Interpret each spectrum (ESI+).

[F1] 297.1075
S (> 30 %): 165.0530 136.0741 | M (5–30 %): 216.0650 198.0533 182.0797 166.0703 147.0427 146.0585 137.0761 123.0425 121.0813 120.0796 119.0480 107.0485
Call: [M+H]+ of C13H16N2O6; probably Aspartyltyrosine, NC(CC(=O)O)C(=O)NC(Cc1ccc(O)cc1)C(=O)O or a near isomer. Estimated probability 0.70. It comes off at 27 s.
Ranked candidates for C13H16N2O6 [M+H]+: Aspartyltyrosine, NC(CC(=O)O)C(=O)NC(Cc1ccc(O)cc1)C(=O)O (0.70); NC(CC(=O)NC(Cc1ccc(O)cc1)C(=O)O)C(=O)O (0.03); none of these (0.27)
Assigned peaks: 107.0485 C7H7O+; 119.0480 C8H7O+; 123.0425 C7H7O2+; 136.0741 C8H10NO+; 146.0585 C9H8NO+; 147.0427 C9H7O2+; 165.0530 C9H9O3+; 166.0703 C5H12NO5+; 182.0797 C9H12NO3+; 198.0533 C12H8NO2+ loss of CH9NO4

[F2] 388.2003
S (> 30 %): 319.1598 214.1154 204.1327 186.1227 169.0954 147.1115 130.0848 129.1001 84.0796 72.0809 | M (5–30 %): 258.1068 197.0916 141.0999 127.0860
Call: By mass alone: 127.0860 C6H11N2O+, 84.0796 C5H10N+, 72.0809 C4H10N+. Often a marker: 84.0796 (lysine or pipecolate immonium); isomers are possible. It comes off at 29 s.

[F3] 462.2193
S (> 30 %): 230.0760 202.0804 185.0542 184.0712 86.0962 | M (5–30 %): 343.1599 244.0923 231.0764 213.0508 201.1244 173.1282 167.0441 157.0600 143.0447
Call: By mass alone: 86.0962 C5H12N+. It comes off at 34 s.

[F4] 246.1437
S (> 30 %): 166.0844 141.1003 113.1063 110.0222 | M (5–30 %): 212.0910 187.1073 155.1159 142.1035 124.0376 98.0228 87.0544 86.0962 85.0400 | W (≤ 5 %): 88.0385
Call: Tentatively Asn-Leu, CC(C)CC(NC(=O)C(N)CC(N)=O)C(=O)O or a related isomer (C10H19N3O4, [M+H]+). Class: Carboxylic acids and derivatives. Estimated probability 0.65. It comes off at 37 s.
Ranked candidates for C10H19N3O4 [M+H]+: Asn-Leu, CC(C)CC(NC(=O)C(N)CC(N)=O)C(=O)O (0.65); Asparaginyl-Isoleucine, CCC(C)C(NC(=O)C(N)CC(N)=O)C(=O)O (0.04); none of these (0.31)
Assigned peaks: 86.0962 C5H12N+; 87.0544 C3H7N2O+; 88.0385 C3H6NO2+; 98.0228 C4H4NO2+; 110.0222 C5H4NO2+; 113.1063 C6H13N2+; 124.0376 C6H6NO2+; 141.1003 C7H13N2O+; 155.1159 C8H15N2O+ loss of C2H5NO3; 166.0844 C9H12NO2+ loss of CH8N2O2

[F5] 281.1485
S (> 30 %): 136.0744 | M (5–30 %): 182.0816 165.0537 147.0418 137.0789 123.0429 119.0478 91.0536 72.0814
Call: Ion C14H21N2O4+, likely [M+H]+ of C14H20N2O4; structure open. Class: Carboxylic acids and derivatives. Estimated probability 0.99. It comes off at 40 s.
Ranked candidates for C14H20N2O4 [M+H]+: Val-Tyr, CC(C)C(N)C(=O)NC(Cc1ccc(O)cc1)C(=O)O (0.30); CCCC(N)C(=O)NC(Cc1ccc(O)cc1)C(=O)O (0.04); none of these (0.66)
Assigned peaks: 91.0536 C7H7+; 119.0478 C8H7O+; 123.0429 C7H7O2+; 136.0744 C8H10NO+; 147.0418 C9H7O2+; 165.0537 C9H9O3+

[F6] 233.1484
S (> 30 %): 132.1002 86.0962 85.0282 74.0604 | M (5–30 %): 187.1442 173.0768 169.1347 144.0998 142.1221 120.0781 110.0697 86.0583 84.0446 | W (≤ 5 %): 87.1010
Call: Ion C10H21N2O4+, likely [M+H]+ of C10H20N2O4; structure open. Class: Carboxylic acids and derivatives. A better scan would help confirm this. Estimated probability 0.93. It comes off at 42 s.
Assigned peaks: 85.0282 C4H5O2+; 86.0583 C4H8NO+; 86.0962 C5H12N+; 132.1002 C6H14NO2+; 142.1221 C8H16NO+ loss of C2H5NO3; 144.0998 C7H14NO2+ loss of C3H7NO2

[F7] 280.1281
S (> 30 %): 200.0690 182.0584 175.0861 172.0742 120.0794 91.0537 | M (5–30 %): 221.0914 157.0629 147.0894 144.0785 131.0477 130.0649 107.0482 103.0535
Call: [M+H]+ of C13H17N3O4; probably asparaginyl-phenylalanine, NC(=O)CC(N)C(=O)NC(Cc1ccccc1)C(=O)O or a near isomer. Class: Carboxylic acids and derivatives. Estimated probability 0.80. It comes off at 55 s.
Ranked candidates for C13H17N3O4 [M+H]+: asparaginyl-phenylalanine, NC(=O)CC(N)C(=O)NC(Cc1ccccc1)C(=O)O (0.80); none of these (0.20)
Assigned peaks: 91.0537 C7H7+; 103.0535 C8H7+; 107.0482 C7H7O+; 131.0477 C9H7O+; 144.0785 C10H10N+; 147.0894 C9H11N2+; 157.0629 C11H9O+; 172.0742 C11H10NO+; 182.0584 C12H8NO+ loss of CH10N2O3; 200.0690 C12H10NO2+ loss of CH8N2O2

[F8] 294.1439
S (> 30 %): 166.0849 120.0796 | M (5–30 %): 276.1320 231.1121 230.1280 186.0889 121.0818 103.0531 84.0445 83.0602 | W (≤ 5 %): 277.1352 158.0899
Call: [M+H]+ of C14H19N3O4; probably Gln-Phe, NC(=O)CCC(N)C(=O)NC(Cc1ccccc1)C(=O)O or a near isomer. Estimated probability 0.75. It comes off at 56 s.
Ranked candidates for C14H19N3O4 [M+H]+: Gln-Phe, NC(=O)CCC(N)C(=O)NC(Cc1ccccc1)C(=O)O (0.75); none of these (0.25)
Assigned peaks: 83.0602 C4H7N2+; 84.0445 C4H6NO+; 103.0531 C8H7+; 166.0849 C9H12NO2+; 186.0889 C12H12NO+; 276.1320 C14H18N3O3+ loss of H2O

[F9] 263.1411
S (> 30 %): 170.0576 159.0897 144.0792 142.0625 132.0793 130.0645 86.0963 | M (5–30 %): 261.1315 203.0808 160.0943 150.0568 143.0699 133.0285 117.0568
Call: Ion C11H23N2O3S+, likely [M+H]+ of C11H22N2O3S; structure open. Class: Carboxylic acids and derivatives. A better scan would help confirm this. Estimated probability 0.89. It comes off at 68 s.
Assigned peaks: 86.0963 C5H12N+; 117.0568 C8H7N+•; 130.0645 C9H8N+; 132.0793 C9H10N+; 144.0792 C10H10N+; 150.0568 C5H12NO2S+; 159.0897 C10H11N2+

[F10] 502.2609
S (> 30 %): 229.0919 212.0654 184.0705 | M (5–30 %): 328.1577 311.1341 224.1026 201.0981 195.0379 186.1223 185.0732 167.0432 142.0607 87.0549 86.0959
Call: By mass alone: 87.0549 C3H7N2O+, 86.0959 C5H12N+. It comes off at 86 s.

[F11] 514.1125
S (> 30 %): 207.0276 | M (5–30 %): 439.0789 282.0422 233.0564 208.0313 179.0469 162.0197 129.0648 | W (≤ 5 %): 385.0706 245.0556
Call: Tentative composition C20H24N3O11S+. Class: Carboxylic acids and derivatives. Estimated probability 0.66. It comes off at 89 s.
Assigned peaks: 129.0648 C5H9N2O2+; 162.0197 C5H8NO3S+; 207.0276 C10H7O5+; 282.0422 C8H12NO10+; 439.0789 C17H17N3O11+•

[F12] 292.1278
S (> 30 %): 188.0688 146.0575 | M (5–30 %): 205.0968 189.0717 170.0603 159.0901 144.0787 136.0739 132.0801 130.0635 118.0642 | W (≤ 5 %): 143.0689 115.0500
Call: Tentatively NC(CO)C(=O)NC(Cc1c[nH]c2ccccc12)C(=O)O or a related isomer (C14H17N3O4, [M+H]+). Class: Carboxylic acids and derivatives. Estimated probability 0.68. It comes off at 94 s.
Ranked candidates for C14H17N3O4 [M+H]+: NC(CO)C(=O)NC(Cc1c[nH]c2ccccc12)C(=O)O (0.68); none of these (0.32)
Assigned peaks: 115.0500 C4H7N2O2+; 118.0642 C8H8N+; 130.0635 C9H8N+; 132.0801 C9H10N+; 136.0739 C8H10NO+; 144.0787 C10H10N+; 146.0575 C9H8NO+; 159.0901 C10H11N2+; 188.0688 C11H10NO2+

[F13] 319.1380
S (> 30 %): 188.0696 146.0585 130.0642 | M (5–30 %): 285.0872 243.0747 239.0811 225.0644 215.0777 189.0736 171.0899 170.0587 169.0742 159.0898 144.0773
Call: [M+H]+ of C15H18N4O4; probably Asn-Trp, NC(=O)CC(N)C(=O)NC(Cc1c[nH]c2ccccc12)C(=O)O or a near isomer. Estimated probability 0.73. It comes off at 99 s.
Ranked candidates for C15H18N4O4 [M+H]+: Asn-Trp, NC(=O)CC(N)C(=O)NC(Cc1c[nH]c2ccccc12)C(=O)O (0.73); none of these (0.27)
Assigned peaks: 130.0642 C9H8N+; 146.0585 C9H8NO+; 159.0898 C10H11N2+; 169.0742 C11H9N2+; 170.0587 C11H8NO+; 171.0899 C11H11N2+; 188.0696 C11H10NO2+; 225.0644 C13H9N2O2+ loss of C2H10N2O2; 243.0747 C13H11N2O3+ loss of C2H8N2O

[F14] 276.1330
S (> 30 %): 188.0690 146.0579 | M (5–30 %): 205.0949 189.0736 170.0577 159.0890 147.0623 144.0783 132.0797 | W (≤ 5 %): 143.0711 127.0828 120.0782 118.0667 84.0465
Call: [M+H]+ of C14H17N3O3; probably Alanyl-tryptophan, CC(N)C(=O)NC(Cc1c[nH]c2ccccc12)C(=O)O or a near isomer. Class: Carboxylic acids and derivatives. Estimated probability 0.71. It comes off at 107 s.
Ranked candidates for C14H17N3O3 [M+H]+: Alanyl-tryptophan, CC(N)C(=O)NC(Cc1c[nH]c2ccccc12)C(=O)O (0.71); none of these (0.29)
Assigned peaks: 132.0797 C9H10N+; 144.0783 C10H10N+; 146.0579 C9H8NO+; 159.0890 C10H11N2+; 170.0577 C11H8NO+; 188.0690 C11H10NO2+ loss of C3H8N2O; 205.0949 C11H13N2O2+ loss of C3H5NO

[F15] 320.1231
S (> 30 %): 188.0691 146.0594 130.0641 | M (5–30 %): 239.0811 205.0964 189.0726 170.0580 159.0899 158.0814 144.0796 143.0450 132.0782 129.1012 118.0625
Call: Tentatively aspartyltryptophan, NC(CC(=O)O)C(=O)NC(Cc1c[nH]c2ccccc12)C(=O)O or a related isomer (C15H17N3O5, [M+H]+). Class: Carboxylic acids and derivatives. Estimated probability 0.62. It comes off at 117 s.
Ranked candidates for C15H17N3O5 [M+H]+: aspartyltryptophan, NC(CC(=O)O)C(=O)NC(Cc1c[nH]c2ccccc12)C(=O)O (0.62); NC(CC(=O)NC(Cc1c[nH]c2ccccc12)C(=O)O)C(=O)O (0.04); none of these (0.34)
Assigned peaks: 130.0641 C9H8N+; 144.0796 C10H10N+; 146.0594 C9H8NO+; 159.0899 C10H11N2+; 170.0580 C11H8NO+; 188.0691 C11H10NO2+

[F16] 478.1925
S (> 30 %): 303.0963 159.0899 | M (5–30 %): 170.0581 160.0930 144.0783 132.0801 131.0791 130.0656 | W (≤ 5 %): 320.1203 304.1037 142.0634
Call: By mass alone: 159.0899 C10H11N2+, 132.0801 C9H10N+, 131.0791 C5H11N2O2+. Often a marker: 159.0899 (tryptophan immonium); isomers are possible. It comes off at 129 s.

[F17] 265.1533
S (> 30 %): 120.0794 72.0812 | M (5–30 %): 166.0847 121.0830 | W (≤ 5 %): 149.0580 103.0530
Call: Ion C14H21N2O3+, likely [M+H]+ of C14H20N2O3; structure open. Class: Carboxylic acids and derivatives. Estimated probability 1.00. It comes off at 133 s.
Ranked candidates for C14H20N2O3 [M+H]+: Valylphenylalanine, CC(C)C(N)C(=O)NC(Cc1ccccc1)C(=O)O (0.10); none of these (0.90)
Assigned peaks: 103.0530 C8H7+; 166.0847 C9H12NO2+ loss of C5H9NO

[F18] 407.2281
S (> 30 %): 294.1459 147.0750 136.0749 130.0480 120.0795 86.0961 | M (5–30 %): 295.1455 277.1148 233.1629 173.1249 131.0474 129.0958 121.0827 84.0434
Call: Tentatively Phe-Leu-Gln, CC(C)CC(NC(=O)C(N)Cc1ccccc1)C(=O)NC(CCC(N)=O)C(=O)O or a related isomer (C20H30N4O5, [M+H]+). Class: Polypeptides. Estimated probability 0.52. It comes off at 136 s.
Ranked candidates for C20H30N4O5 [M+H]+: Phe-Leu-Gln, CC(C)CC(NC(=O)C(N)Cc1ccccc1)C(=O)NC(CCC(N)=O)C(=O)O (0.41); Phe-Ile-Gln, CCC(C)C(NC(=O)C(N)Cc1ccccc1)C(=O)NC(CCC(N)=O)C(=O)O (0.08); none of these (0.51)
Assigned peaks: 84.0434 C4H6NO+; 86.0961 C5H12N+; 130.0480 C5H8NO3+; 131.0474 C9H7O+; 136.0749 C8H10NO+; 147.0750 C5H11N2O3+; 233.1629 C14H21N2O+; 277.1148 C14H17N2O4+; 294.1459 C19H20NO2+

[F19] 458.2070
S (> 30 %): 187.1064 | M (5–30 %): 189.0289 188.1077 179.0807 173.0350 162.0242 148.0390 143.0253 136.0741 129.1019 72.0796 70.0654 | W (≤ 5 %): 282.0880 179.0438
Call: By mass alone: 72.0796 C4H10N+, 70.0654 C4H8N+. It comes off at 141 s.

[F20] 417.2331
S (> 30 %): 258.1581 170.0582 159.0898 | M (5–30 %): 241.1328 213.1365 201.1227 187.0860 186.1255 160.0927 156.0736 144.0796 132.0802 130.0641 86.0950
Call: By mass alone: 159.0898 C10H11N2+, 144.0796 C10H10N+, 132.0802 C9H10N+, 130.0641 C9H8N+, 86.0950 C5H12N+. Often a marker: 159.0898 (tryptophan immonium), 130.0641 (indole methylene); isomers are possible. It comes off at 145 s.

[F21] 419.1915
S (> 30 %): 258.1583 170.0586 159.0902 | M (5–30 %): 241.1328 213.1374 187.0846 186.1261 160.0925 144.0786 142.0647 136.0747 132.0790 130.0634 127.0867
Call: Tentatively CC(C)C(NC(=O)C(N)Cc1c[nH]c2ccccc12)C(=O)NC(CC(=O)O)C(=O)O or a related isomer (C20H26N4O6, [M+H]+). Class: Polypeptides. Estimated probability 0.65. It comes off at 146 s.
Ranked candidates for C20H26N4O6 [M+H]+: CC(C)C(NC(=O)C(N)Cc1c[nH]c2ccccc12)C(=O)NC(CC(=O)O)C(=O)O (0.65); none of these (0.35)
Assigned peaks: 130.0634 C9H8N+; 132.0790 C9H10N+; 136.0747 C8H10NO+; 142.0647 C10H8N+; 144.0786 C10H10N+; 159.0902 C10H11N2+; 170.0586 C11H8NO+; 186.1261 C13H16N+; 187.0846 C11H11N2O+; 213.1374 C14H17N2+; 258.1583 C15H20N3O+

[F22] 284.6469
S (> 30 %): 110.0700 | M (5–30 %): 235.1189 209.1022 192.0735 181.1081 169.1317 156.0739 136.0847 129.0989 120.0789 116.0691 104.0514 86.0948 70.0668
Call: No confident match or formula. It comes off at 150 s.

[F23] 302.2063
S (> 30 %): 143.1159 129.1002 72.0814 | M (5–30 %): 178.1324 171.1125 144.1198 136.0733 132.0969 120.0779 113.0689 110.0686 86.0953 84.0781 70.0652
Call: Ion C14H28N3O4+, likely [M+H]+ of C14H27N3O4; structure open. A better scan would help confirm this. Estimated probability 0.91. It comes off at 150 s.
Ranked candidates for C14H27N3O4 [M+H]+: Ala-Leu-Val, CC(C)CC(NC(=O)C(C)N)C(=O)NC(C(=O)O)C(C)C (0.11); Ala-Ile-Val, CCC(C)C(NC(=O)C(C)N)C(=O)NC(C(=O)O)C(C)C (0.10); Leu-Ala-Val, CC(C)CC(N)C(=O)NC(C)C(=O)NC(C(=O)O)C(C)C (0.03); none of these (0.76)
Assigned peaks: 70.0652 C4H8N+; 86.0953 C5H12N+; 113.0689 C5H9N2O+; 136.0733 C8H10NO+; 143.1159 C7H15N2O+

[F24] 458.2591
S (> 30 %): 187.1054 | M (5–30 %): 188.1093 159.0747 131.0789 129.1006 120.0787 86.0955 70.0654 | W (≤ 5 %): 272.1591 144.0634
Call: By mass alone: 159.0747 C6H11N2O3+, 86.0955 C5H12N+, 70.0654 C4H8N+. It comes off at 153 s.

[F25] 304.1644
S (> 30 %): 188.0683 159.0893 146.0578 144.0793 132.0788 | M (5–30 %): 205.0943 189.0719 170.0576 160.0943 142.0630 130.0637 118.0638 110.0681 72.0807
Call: Tentatively Val-trp, CC(C)C(N)C(=O)NC(Cc1c[nH]c2ccccc12)C(=O)O or a related isomer (C16H21N3O3, [M+H]+). Class: Carboxylic acids and derivatives. Estimated probability 0.61. It comes off at 158 s.
Ranked candidates for C16H21N3O3 [M+H]+: Val-trp, CC(C)C(N)C(=O)NC(Cc1c[nH]c2ccccc12)C(=O)O (0.61); 2-(2-aminopentanoylamino)-3-(1H-indol-3-yl)propanoic acid, CCCC(N)C(=O)NC(Cc1c[nH]c2ccccc12)C(=O)O (0.07); tryptophylvaline, CC(C)C(NC(=O)C(N)Cc1c[nH]c2ccccc12)C(=O)O (0.04); none of these (0.28)
Assigned peaks: 72.0807 C4H10N+; 118.0638 C8H8N+; 130.0637 C9H8N+; 132.0788 C9H10N+; 142.0630 C10H8N+; 144.0793 C10H10N+; 146.0578 C9H8NO+; 159.0893 C10H11N2+; 170.0576 C11H8NO+; 188.0683 C11H10NO2+; 205.0943 C11H13N2O2+ loss of C5H9NO

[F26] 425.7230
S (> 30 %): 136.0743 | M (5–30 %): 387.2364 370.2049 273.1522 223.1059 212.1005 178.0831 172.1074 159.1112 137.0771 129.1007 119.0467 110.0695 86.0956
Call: By mass alone: 110.0695 C5H8N3+, 86.0956 C5H12N+. It comes off at 161 s.

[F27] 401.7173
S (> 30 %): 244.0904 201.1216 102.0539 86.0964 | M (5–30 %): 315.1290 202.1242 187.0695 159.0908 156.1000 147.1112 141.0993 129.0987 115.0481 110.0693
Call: By mass alone: 147.1112 C6H15N2O2+, 115.0481 C4H7N2O2+, 110.0693 C5H8N3+, 102.0539 C4H8NO2+, 86.0964 C5H12N+. Often a marker: 86.0964 (leucine or isoleucine immonium); isomers are possible. It comes off at 163 s.

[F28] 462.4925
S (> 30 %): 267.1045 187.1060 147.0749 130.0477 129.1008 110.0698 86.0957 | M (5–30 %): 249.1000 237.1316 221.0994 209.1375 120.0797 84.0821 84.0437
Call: By mass alone: 130.0477 C5H8NO3+, 110.0698 C5H8N3+, 86.0957 C5H12N+, 84.0437 C4H6NO+. Often a marker: 110.0698 (histidine immonium), 86.0957 (leucine or isoleucine immonium), 84.0437 (glutamate or glutamine fragment); isomers are possible. It comes off at 164 s.

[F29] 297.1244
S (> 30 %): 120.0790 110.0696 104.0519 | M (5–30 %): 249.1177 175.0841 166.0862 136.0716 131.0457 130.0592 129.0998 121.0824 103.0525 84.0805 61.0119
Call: [M+H]+ of C14H20N2O3S; probably H-Met-Phe-OH, CSCCC(N)C(=O)NC(Cc1ccccc1)C(=O)O or a near isomer. Class: Carboxylic acids and derivatives. Estimated probability 0.85. It comes off at 165 s.
Ranked candidates for C14H20N2O3S [M+H]+: H-Met-Phe-OH, CSCCC(N)C(=O)NC(Cc1ccccc1)C(=O)O (0.30); none of these (0.70)
Assigned peaks: 84.0805 C5H10N+; 103.0525 C8H7+; 104.0519 C4H10NS+; 175.0841 C10H11N2O+

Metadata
Organism: Mus musculus
Mass spectrometer: impact
Preparation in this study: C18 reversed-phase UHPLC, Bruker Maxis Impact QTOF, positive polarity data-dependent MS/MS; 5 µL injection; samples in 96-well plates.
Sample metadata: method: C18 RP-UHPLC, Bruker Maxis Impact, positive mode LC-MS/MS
Keywords: GNPS, Metabolomics, mus musculus
